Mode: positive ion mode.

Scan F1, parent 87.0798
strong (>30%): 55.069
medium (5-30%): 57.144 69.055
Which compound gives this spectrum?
Best ion formula, uncertain: C5H11O+. This scan alone may not settle the call. Much of the strong signal is not assigned to this ion. Retention 805 s.

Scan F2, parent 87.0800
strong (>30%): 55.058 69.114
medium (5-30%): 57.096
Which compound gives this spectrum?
Ion formula C5H11O+; adduct and structure open. This scan alone may not settle the call. Much of the strong signal is not assigned to this ion. Retention 840 s.

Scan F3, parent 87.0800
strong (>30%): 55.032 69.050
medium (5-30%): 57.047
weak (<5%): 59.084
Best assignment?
Best ion formula, uncertain: C5H11O+. This scan alone may not settle the call. Much of the strong signal is not assigned to this ion. Retention 854 s.

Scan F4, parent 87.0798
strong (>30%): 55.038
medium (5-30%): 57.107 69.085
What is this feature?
Best ion formula, uncertain: C5H11O+. This scan alone may not settle the call. Much of the strong signal is not assigned to this ion. Retention 802 s.

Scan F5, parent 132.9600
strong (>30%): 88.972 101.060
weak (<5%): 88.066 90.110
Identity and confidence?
Reads as inorganic or metal-containing ion. This scan alone may not settle the call. (p = 0.78). Retention 894 s.

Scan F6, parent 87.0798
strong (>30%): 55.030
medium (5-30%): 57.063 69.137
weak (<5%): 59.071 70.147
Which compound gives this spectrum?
Best ion formula, uncertain: C5H11O+. This scan alone may not settle the call. Much of the strong signal is not assigned to this ion. Retention 800 s.

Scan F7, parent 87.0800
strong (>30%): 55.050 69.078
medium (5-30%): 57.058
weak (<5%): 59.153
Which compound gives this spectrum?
Best ion formula, uncertain: C5H11O+. Much of the strong signal is not assigned to this ion. Retention 853 s.

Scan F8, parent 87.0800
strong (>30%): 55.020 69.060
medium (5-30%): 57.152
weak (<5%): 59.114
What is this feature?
Best ion formula, uncertain: C5H11O+. This scan alone may not settle the call. Much of the strong signal is not assigned to this ion. Retention 837 s.

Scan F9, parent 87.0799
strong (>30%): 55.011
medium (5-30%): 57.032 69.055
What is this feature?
Ion formula C5H11O+; adduct and structure open. This scan alone may not settle the call. Much of the strong signal is not assigned to this ion. Retention 804 s.

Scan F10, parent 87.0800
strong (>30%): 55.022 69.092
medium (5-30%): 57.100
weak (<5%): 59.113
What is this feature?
Best ion formula, uncertain: C5H11O+. This scan alone may not settle the call. Much of the strong signal is not assigned to this ion. Retention 846 s.

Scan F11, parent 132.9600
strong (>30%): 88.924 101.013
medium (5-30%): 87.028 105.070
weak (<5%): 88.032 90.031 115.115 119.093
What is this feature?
Reads as inorganic or metal-containing ion. This scan alone may not settle the call. (p = 0.78). Retention 930 s.

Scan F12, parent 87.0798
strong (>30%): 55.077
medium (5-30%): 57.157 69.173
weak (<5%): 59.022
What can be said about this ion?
Best ion formula, uncertain: C5H11O+. This scan alone may not settle the call. Much of the strong signal is not assigned to this ion. Retention 799 s.

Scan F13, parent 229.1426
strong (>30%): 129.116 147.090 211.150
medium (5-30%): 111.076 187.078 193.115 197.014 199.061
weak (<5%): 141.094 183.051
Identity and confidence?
Ion formula C12H21O4+; adduct and structure open. This scan alone may not settle the call. Much of the strong signal is not assigned to this ion. Retention 834 s.

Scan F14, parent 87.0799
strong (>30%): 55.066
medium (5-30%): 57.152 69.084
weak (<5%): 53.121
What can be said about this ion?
Best ion formula, uncertain: C5H11O+. This scan alone may not settle the call. Much of the strong signal is not assigned to this ion. Retention 817 s.

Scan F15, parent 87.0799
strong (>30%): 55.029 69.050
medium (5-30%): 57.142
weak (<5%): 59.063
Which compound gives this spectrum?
Ion formula C5H11O+; adduct and structure open. This scan alone may not settle the call. Much of the strong signal is not assigned to this ion. Retention 834 s.

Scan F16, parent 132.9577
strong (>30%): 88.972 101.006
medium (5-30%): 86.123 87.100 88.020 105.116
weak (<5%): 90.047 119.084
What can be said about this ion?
Reads as inorganic or metal-containing ion. This scan alone may not settle the call. (p = 0.70). Retention 847 s.

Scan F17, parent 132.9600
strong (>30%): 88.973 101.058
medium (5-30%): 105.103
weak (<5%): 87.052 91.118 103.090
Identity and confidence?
Reads as inorganic or metal-containing ion. This scan alone may not settle the call. (p = 0.78). Retention 797 s.

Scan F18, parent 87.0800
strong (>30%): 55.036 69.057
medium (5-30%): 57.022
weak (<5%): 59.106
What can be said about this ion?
Best ion formula, uncertain: C5H11O+. Much of the strong signal is not assigned to this ion. Retention 841 s.

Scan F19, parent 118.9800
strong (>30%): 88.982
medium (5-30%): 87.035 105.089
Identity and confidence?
Reads as inorganic or metal-containing ion. This scan alone may not settle the call. (p = 0.78). Retention 846 s.

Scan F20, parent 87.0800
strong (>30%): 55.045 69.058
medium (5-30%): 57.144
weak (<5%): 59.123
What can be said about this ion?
Best ion formula, uncertain: C5H11O+. Much of the strong signal is not assigned to this ion. Retention 849 s.

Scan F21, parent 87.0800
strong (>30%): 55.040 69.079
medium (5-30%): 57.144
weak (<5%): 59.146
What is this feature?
Best ion formula, uncertain: C5H11O+. This scan alone may not settle the call. Much of the strong signal is not assigned to this ion. Retention 843 s.

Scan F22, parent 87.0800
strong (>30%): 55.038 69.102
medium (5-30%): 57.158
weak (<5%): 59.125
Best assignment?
Best ion formula, uncertain: C5H11O+. This scan alone may not settle the call. Much of the strong signal is not assigned to this ion. Retention 855 s.

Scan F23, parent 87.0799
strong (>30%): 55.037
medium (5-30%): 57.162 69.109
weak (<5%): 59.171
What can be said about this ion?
Best ion formula, uncertain: C5H11O+. This scan alone may not settle the call. Much of the strong signal is not assigned to this ion. Retention 816 s.

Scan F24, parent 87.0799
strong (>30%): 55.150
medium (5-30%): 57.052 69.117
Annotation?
Best ion formula, uncertain: C5H11O+. This scan alone may not settle the call. Much of the strong signal is not assigned to this ion. Retention 812 s.

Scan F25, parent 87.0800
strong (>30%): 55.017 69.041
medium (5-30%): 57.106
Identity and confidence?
Best ion formula, uncertain: C5H11O+. Much of the strong signal is not assigned to this ion. Retention 830 s.

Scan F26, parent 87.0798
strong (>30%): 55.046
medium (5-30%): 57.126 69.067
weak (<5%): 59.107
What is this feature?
Ion formula C5H11O+; adduct and structure open. This scan alone may not settle the call. Much of the strong signal is not assigned to this ion. Retention 798 s.

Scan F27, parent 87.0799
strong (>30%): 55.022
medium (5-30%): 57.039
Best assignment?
Best ion formula, uncertain: C5H11O+. Much of the strong signal is not assigned to this ion. Retention 818 s.

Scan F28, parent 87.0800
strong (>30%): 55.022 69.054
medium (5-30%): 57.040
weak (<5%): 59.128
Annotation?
Best ion formula, uncertain: C5H11O+. Much of the strong signal is not assigned to this ion. Retention 856 s.

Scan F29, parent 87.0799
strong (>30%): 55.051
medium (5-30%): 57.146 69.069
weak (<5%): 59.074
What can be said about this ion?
Ion C5H11O+, likely [M+H]+ of C5H10O; structure open. Much of the strong signal is not assigned to this ion. Retention 811 s.

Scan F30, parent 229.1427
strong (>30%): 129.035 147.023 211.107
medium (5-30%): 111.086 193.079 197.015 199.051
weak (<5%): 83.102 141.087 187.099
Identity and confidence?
Best ion formula, uncertain: C12H21O4+. This scan alone may not settle the call. Much of the strong signal is not assigned to this ion. Retention 862 s.

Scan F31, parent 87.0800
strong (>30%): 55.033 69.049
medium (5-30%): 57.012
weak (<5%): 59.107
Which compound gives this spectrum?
Best ion formula, uncertain: C5H11O+. Much of the strong signal is not assigned to this ion. Retention 836 s.

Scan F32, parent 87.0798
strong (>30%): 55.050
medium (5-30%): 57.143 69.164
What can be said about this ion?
Best ion formula, uncertain: C5H11O+. This scan alone may not settle the call. Much of the strong signal is not assigned to this ion. Retention 791 s.

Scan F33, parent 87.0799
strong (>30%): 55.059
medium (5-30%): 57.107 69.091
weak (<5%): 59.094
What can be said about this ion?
Best ion formula, uncertain: C5H11O+. This scan alone may not settle the call. Much of the strong signal is not assigned to this ion. Retention 814 s.

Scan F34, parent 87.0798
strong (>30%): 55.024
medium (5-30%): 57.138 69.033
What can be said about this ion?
Best ion formula, uncertain: C5H11O+. This scan alone may not settle the call. Much of the strong signal is not assigned to this ion. Retention 807 s.

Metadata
Organism: Homo sapiens
MS platform: LTQ Orbitrap Velos (Thermo Scientific)
Material: maternal plasma
Study: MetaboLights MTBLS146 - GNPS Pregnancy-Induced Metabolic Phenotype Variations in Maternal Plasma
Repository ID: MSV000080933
